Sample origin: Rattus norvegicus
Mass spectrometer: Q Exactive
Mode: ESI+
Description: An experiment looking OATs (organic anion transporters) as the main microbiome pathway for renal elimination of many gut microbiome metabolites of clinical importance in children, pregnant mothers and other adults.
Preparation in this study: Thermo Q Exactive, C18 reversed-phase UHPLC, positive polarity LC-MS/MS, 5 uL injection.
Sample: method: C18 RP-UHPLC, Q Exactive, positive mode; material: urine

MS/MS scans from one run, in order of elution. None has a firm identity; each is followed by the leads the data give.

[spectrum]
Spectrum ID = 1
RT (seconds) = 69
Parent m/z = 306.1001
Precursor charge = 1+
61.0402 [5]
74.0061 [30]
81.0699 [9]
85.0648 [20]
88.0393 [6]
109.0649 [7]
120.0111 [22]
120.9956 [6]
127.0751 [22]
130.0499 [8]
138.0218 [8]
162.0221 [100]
Best ion formula, uncertain: C12H20NO6S+. Estimated probability 0.51.
Peak assignments: m/z 162.0221 C5H8NO3S+ (C7H12O3 lost); m/z 138.0218 C3H8NO3S+ (C9H12O3 lost); m/z 130.0499 C5H8NO3+ (C7H12O3S lost); m/z 127.0751 C7H11O2+ (C5H9NO4S lost); m/z 120.9956 C3H5O3S+ (C9H15NO3 lost); m/z 120.0111 C3H6NO2S+ (C9H14O4 lost); m/z 109.0649 C7H9O+ (C5H11NO5S lost); m/z 88.0393 C3H6NO2+; m/z 85.0648 C5H9O+; m/z 81.0699 C6H9+; m/z 74.0061 C2H4NS+

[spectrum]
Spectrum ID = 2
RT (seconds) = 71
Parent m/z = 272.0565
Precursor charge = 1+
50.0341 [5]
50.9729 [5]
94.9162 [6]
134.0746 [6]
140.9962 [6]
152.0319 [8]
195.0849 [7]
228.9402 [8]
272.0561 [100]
Ion formula C9H15NNaO5S+; adduct and structure open. Another ion of the same compound would help confirm this.

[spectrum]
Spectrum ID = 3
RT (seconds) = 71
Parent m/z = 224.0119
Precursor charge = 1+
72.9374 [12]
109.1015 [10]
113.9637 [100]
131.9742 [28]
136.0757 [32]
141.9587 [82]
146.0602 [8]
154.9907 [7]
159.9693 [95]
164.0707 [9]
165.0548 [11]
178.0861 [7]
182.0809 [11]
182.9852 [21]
Reads as inorganic or metal-containing ion. Estimated probability 0.80.

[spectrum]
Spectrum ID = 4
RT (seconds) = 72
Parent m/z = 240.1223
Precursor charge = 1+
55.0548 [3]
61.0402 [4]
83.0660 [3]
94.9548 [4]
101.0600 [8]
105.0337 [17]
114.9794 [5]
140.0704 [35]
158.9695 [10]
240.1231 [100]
Low-mass fragments fit 101.0600 C5H9O2+, 55.0548 C4H7+. Tentative formulas, best first: C12H18NO4+ 0.21. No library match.

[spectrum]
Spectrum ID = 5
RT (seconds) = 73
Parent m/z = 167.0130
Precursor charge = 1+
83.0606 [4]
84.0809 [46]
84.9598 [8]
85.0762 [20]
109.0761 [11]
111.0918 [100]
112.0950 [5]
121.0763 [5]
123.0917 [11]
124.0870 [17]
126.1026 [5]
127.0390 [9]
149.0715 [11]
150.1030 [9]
Formula: undetermined. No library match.

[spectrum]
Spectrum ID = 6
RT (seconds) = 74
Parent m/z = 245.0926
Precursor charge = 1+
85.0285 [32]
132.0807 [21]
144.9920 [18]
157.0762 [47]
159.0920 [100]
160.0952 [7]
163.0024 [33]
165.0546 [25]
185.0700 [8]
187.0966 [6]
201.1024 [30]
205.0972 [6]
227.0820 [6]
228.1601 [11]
Neutral losses: CO2 to 201.1024, C3H2O3 to 159.0920. Low-mass fragments fit 159.0920 C10H11N2+, 157.0762 C10H9N2+, 132.0807 C9H10N+, 85.0285 C4H5O2+. Formula: undetermined. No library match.

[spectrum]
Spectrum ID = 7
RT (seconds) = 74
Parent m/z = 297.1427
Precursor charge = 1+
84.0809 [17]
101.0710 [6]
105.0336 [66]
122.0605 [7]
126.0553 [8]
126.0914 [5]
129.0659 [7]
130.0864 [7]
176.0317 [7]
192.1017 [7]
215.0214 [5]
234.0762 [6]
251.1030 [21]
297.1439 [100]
Best ion formula, uncertain: C14H21N2O5+. Estimated probability 0.59.
Peak assignments: m/z 297.1439 precursor; m/z 251.1030 C12H15N2O4+ (C2H6O lost); m/z 234.0762 C12H12NO4+ (C2H9NO lost); m/z 192.1017 C11H14NO2+ (C3H7NO3 lost); m/z 130.0864 C6H12NO2+ (C8H9NO3 lost); m/z 129.0659 C5H9N2O2+ (C9H12O3 lost); m/z 126.0914 C7H12NO+ (C7H9NO4 lost); m/z 126.0553 C6H8NO2+ (C8H13NO3 lost); m/z 122.0605 C7H8NO+ (C7H13NO4 lost); m/z 105.0336 C7H5O+ (C7H16N2O4 lost); m/z 101.0710 C4H9N2O+ (C10H12O4 lost); m/z 84.0809 C5H10N+

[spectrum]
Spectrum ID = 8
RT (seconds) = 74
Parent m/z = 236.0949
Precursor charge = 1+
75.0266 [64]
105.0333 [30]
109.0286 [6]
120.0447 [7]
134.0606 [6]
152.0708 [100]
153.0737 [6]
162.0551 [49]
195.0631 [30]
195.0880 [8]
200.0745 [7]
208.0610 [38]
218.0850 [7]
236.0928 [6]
Best ion formula, uncertain: C9H18NO4S+. This spectrum alone may not be enough to confirm it. Estimated probability 0.68.
Peak assignments: m/z 236.0928 precursor; m/z 218.0850 C9H16NO3S+ (H2O lost); m/z 200.0745 C9H14NO2S+ (2 H2O lost); m/z 152.0708 C8H10NO2+ (CH8O2S lost); m/z 134.0606 C8H8NO+ (CH10O3S lost); m/z 120.0447 C7H6NO+ (C2H12O3S lost); m/z 109.0286 C6H5O2+ (C3H13NO2S lost); m/z 105.0333 C7H5O+ (C2H13NO3S lost); m/z 75.0266 C3H7S+ (C6H11NO4 lost)
